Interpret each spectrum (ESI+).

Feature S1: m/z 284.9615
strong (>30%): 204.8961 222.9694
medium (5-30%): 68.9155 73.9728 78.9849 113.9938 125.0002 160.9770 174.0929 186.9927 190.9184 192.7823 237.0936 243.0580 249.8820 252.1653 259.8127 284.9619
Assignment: Likely Tris(2-chloroethyl) phosphate, O=P(OCCCl)(OCCCl)OCCCl (C6H12Cl3O4P, [M+H]+). tR 11.0 min.

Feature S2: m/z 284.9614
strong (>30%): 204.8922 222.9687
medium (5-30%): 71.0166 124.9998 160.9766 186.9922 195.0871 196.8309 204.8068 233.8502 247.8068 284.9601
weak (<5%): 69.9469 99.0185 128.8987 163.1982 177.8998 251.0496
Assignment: Likely Tris(2-chloroethyl) phosphate, O=P(OCCCl)(OCCCl)OCCCl (C6H12Cl3O4P, [M+H]+). Class: Organic phosphoric acids and derivatives. A better scan would help confirm this. tR 10.8 min.
Chance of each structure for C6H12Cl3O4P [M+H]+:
- Tris(2-chloroethyl) phosphate, O=P(OCCCl)(OCCCl)OCCCl 78%
- something else 22%

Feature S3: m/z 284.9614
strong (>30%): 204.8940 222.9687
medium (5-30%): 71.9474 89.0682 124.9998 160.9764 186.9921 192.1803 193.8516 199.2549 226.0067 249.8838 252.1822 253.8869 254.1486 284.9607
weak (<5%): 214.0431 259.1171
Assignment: Likely Tris(2-chloroethyl) phosphate, O=P(OCCCl)(OCCCl)OCCCl (C6H12Cl3O4P, [M+H]+). A better scan would help confirm this. tR 9.7 min.
Chance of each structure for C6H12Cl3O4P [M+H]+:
- Tris(2-chloroethyl) phosphate, O=P(OCCCl)(OCCCl)OCCCl 84%
- something else 16%

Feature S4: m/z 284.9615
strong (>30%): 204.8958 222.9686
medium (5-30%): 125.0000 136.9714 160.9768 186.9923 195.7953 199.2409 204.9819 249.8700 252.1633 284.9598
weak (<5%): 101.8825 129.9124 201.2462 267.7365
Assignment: Likely Tris(2-chloroethyl) phosphate, O=P(OCCCl)(OCCCl)OCCCl (C6H12Cl3O4P, [M+H]+). A better scan would help confirm this. tR 9.8 min.
Chance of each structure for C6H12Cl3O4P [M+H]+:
- Tris(2-chloroethyl) phosphate, O=P(OCCCl)(OCCCl)OCCCl 84%
- something else 16%

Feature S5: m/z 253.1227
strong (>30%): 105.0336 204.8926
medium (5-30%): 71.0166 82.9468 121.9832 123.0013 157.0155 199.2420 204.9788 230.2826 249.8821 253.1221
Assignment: Ion C17H17O2+, likely [M+H]+ of C17H16O2; structure open. A better scan would help confirm this. tR 10.4 min.
Peak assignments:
- 105.0336 C7H5O+ loss of C10H12O
- 253.1221 precursor

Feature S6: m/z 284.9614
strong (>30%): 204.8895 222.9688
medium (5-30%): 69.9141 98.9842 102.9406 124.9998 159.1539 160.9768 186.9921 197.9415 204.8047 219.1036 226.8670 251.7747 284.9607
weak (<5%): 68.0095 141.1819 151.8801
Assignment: Likely Tris(2-chloroethyl) phosphate, O=P(OCCCl)(OCCCl)OCCCl (C6H12Cl3O4P, [M+H]+). Class: Organic phosphoric acids and derivatives. A better scan would help confirm this. tR 11.4 min.
Chance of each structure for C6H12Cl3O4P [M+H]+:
- Tris(2-chloroethyl) phosphate, O=P(OCCCl)(OCCCl)OCCCl 78%
- something else 22%

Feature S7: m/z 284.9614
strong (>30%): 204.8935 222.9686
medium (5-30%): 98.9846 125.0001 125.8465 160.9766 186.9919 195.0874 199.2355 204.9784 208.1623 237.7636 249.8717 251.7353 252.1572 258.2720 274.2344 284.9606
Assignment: Likely Tris(2-chloroethyl) phosphate, O=P(OCCCl)(OCCCl)OCCCl (C6H12Cl3O4P, [M+H]+). Class: Organic phosphoric acids and derivatives. A better scan would help confirm this. tR 10.3 min.
Chance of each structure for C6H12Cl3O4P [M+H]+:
- Tris(2-chloroethyl) phosphate, O=P(OCCCl)(OCCCl)OCCCl 78%
- something else 22%

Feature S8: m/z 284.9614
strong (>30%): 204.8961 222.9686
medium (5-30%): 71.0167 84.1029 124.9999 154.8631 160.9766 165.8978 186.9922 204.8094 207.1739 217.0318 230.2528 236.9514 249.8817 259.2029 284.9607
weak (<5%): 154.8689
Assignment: Likely Tris(2-chloroethyl) phosphate, O=P(OCCCl)(OCCCl)OCCCl (C6H12Cl3O4P, [M+H]+). A better scan would help confirm this. tR 10.2 min.
Chance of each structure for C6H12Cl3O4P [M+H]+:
- Tris(2-chloroethyl) phosphate, O=P(OCCCl)(OCCCl)OCCCl 84%
- something else 16%

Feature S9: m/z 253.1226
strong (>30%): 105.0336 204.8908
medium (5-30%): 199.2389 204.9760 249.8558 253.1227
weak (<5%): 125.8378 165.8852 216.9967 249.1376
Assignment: Ion formula probably C17H17O2+. A better scan would help confirm this. tR 10.5 min.
Peak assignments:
- 105.0336 C7H5O+ loss of C10H12O
- 253.1227 precursor

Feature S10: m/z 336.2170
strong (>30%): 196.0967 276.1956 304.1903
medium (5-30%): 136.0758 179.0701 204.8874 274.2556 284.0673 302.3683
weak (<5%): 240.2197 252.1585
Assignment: Neutral losses: CH4O to 304.1903, C2H4O2 to 276.1956. Formula candidates: C19H30NO4+ (46% of fragment height). If C19H30NO4+: fragments: 304.1903 C18H26NO3+, 276.1956 C17H26NO2+, 252.1585 C14H22NO3+, 196.0967 C10H14NO3+, 179.0701 C10H11O3+, 136.0758 C8H10NO+. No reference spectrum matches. tR 9.2 min.

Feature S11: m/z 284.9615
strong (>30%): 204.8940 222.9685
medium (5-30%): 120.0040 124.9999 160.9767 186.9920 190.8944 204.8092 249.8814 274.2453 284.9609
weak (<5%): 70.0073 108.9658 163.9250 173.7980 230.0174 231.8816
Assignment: Likely Tris(2-chloroethyl) phosphate, O=P(OCCCl)(OCCCl)OCCCl (C6H12Cl3O4P, [M+H]+). A better scan would help confirm this. tR 9.1 min.
Chance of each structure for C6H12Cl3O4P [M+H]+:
- Tris(2-chloroethyl) phosphate, O=P(OCCCl)(OCCCl)OCCCl 84%
- something else 16%

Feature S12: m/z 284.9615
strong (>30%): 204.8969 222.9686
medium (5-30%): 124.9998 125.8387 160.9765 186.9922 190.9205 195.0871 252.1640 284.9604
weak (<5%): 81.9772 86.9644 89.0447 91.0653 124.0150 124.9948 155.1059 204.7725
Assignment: Likely Tris(2-chloroethyl) phosphate, O=P(OCCCl)(OCCCl)OCCCl (C6H12Cl3O4P, [M+H]+). Class: Organic phosphoric acids and derivatives. tR 10.9 min.
Chance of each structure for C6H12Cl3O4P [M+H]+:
- Tris(2-chloroethyl) phosphate, O=P(OCCCl)(OCCCl)OCCCl 84%
- something else 16%

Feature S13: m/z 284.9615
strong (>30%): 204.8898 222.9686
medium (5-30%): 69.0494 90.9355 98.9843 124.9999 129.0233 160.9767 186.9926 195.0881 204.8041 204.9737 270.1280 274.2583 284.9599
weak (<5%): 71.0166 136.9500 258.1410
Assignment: Likely Tris(2-chloroethyl) phosphate, O=P(OCCCl)(OCCCl)OCCCl (C6H12Cl3O4P, [M+H]+). A better scan would help confirm this. tR 9.8 min.
Chance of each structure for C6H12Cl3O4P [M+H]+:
- Tris(2-chloroethyl) phosphate, O=P(OCCCl)(OCCCl)OCCCl 84%
- something else 16%

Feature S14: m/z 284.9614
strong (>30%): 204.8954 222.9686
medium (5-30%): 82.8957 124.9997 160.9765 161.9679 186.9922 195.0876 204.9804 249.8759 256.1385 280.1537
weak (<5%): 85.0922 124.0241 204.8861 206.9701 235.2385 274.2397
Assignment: Likely Tris(2-chloroethyl) phosphate, O=P(OCCCl)(OCCCl)OCCCl (C6H12Cl3O4P, [M+H]+). A better scan would help confirm this. tR 9.6 min.
Chance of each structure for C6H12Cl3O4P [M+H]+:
- Tris(2-chloroethyl) phosphate, O=P(OCCCl)(OCCCl)OCCCl 84%
- something else 16%

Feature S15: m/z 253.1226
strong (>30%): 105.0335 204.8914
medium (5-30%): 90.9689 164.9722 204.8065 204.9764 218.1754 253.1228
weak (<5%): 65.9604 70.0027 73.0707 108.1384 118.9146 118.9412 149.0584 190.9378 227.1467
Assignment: Ion formula probably C17H17O2+. A better scan would help confirm this. tR 10.4 min.
Peak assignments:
- 105.0335 C7H5O+ loss of C10H12O
- 253.1228 precursor

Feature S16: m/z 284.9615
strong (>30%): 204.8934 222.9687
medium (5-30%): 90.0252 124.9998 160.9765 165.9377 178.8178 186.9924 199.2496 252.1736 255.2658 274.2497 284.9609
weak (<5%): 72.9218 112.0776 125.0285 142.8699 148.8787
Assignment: Likely Tris(2-chloroethyl) phosphate, O=P(OCCCl)(OCCCl)OCCCl (C6H12Cl3O4P, [M+H]+). Class: Organic phosphoric acids and derivatives. tR 10.0 min.
Chance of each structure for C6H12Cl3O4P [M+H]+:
- Tris(2-chloroethyl) phosphate, O=P(OCCCl)(OCCCl)OCCCl 84%
- something else 16%

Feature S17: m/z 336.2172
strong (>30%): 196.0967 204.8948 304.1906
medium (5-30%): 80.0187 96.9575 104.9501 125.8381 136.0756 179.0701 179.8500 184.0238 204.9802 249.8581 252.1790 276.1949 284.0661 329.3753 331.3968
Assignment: Neutral losses: CH4O to 304.1906, C2H4O2 to 276.1949. Small ions: 136.0756 C8H10NO+. Possible markers: 136.0756 (tyrosine immonium). No confident formula. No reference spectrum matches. tR 9.3 min.

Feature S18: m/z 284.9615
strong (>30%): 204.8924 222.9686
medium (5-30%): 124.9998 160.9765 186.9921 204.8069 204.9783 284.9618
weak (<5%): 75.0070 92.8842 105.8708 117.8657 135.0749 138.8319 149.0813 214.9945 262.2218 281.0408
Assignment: Likely Tris(2-chloroethyl) phosphate, O=P(OCCCl)(OCCCl)OCCCl (C6H12Cl3O4P, [M+H]+). A better scan would help confirm this. tR 10.1 min.
Chance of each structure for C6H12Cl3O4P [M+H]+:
- Tris(2-chloroethyl) phosphate, O=P(OCCCl)(OCCCl)OCCCl 84%
- something else 16%

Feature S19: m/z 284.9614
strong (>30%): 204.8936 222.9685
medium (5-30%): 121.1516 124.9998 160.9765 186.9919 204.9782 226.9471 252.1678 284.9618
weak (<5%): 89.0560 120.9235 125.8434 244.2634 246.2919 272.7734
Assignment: Likely Tris(2-chloroethyl) phosphate, O=P(OCCCl)(OCCCl)OCCCl (C6H12Cl3O4P, [M+H]+). A better scan would help confirm this. tR 9.9 min.
Chance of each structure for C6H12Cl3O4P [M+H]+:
- Tris(2-chloroethyl) phosphate, O=P(OCCCl)(OCCCl)OCCCl 84%
- something else 16%

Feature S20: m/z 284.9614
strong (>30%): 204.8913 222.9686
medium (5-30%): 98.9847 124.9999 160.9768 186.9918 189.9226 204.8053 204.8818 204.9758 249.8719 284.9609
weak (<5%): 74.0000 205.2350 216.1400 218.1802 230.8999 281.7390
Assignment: Likely Tris(2-chloroethyl) phosphate, O=P(OCCCl)(OCCCl)OCCCl (C6H12Cl3O4P, [M+H]+). Class: Organic phosphoric acids and derivatives. A better scan would help confirm this. tR 11.2 min.
Chance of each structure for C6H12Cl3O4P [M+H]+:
- Tris(2-chloroethyl) phosphate, O=P(OCCCl)(OCCCl)OCCCl 78%
- something else 22%

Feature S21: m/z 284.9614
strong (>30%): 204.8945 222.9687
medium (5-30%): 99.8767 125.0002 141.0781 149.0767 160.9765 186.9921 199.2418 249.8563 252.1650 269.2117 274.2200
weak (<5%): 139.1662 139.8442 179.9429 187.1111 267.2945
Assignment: Likely Tris(2-chloroethyl) phosphate, O=P(OCCCl)(OCCCl)OCCCl (C6H12Cl3O4P, [M+H]+). Class: Organic phosphoric acids and derivatives. A better scan would help confirm this. tR 10.8 min.
Chance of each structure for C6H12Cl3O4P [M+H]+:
- Tris(2-chloroethyl) phosphate, O=P(OCCCl)(OCCCl)OCCCl 78%
- something else 22%

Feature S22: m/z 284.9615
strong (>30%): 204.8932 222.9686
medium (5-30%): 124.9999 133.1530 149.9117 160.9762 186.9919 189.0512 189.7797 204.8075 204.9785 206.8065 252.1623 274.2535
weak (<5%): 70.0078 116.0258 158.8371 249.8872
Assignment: Likely Tris(2-chloroethyl) phosphate, O=P(OCCCl)(OCCCl)OCCCl (C6H12Cl3O4P, [M+H]+). Class: Organic phosphoric acids and derivatives. tR 10.3 min.
Chance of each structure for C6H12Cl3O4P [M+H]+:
- Tris(2-chloroethyl) phosphate, O=P(OCCCl)(OCCCl)OCCCl 84%
- something else 16%

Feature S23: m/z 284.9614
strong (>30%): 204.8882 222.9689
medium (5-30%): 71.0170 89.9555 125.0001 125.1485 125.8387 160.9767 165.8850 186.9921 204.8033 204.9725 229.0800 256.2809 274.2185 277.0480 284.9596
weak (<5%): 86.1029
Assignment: Likely Tris(2-chloroethyl) phosphate, O=P(OCCCl)(OCCCl)OCCCl (C6H12Cl3O4P, [M+H]+). Class: Organic phosphoric acids and derivatives. tR 11.3 min.
Chance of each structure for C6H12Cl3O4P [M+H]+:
- Tris(2-chloroethyl) phosphate, O=P(OCCCl)(OCCCl)OCCCl 84%
- something else 16%

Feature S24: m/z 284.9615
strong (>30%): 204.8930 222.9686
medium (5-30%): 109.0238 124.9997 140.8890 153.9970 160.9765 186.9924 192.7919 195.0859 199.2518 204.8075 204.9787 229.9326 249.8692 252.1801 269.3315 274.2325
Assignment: Likely Tris(2-chloroethyl) phosphate, O=P(OCCCl)(OCCCl)OCCCl (C6H12Cl3O4P, [M+H]+). Class: Organic phosphoric acids and derivatives. tR 11.2 min.
Chance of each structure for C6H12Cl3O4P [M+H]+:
- Tris(2-chloroethyl) phosphate, O=P(OCCCl)(OCCCl)OCCCl 84%
- something else 16%

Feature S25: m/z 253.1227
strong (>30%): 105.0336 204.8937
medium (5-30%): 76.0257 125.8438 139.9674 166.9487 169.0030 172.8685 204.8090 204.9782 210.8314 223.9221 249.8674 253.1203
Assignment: Ion formula probably C17H17O2+. A better scan would help confirm this. tR 10.6 min.
Peak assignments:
- 105.0336 C7H5O+ loss of C10H12O
- 253.1203 precursor

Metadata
Listed for the study as a whole: microalgae, Cladophora, Ascophyllum nodosum, Saccorhiza polyschides
Acquired on: LTQ Orbitrap
Material: microalgal culture extract
Strain: CCAP 946-6
Extract: ethyl acetate
Dataset: Exploring the Chemical Space of Seaweeds and Microalgae Using Comparative Metabolomics
Accession: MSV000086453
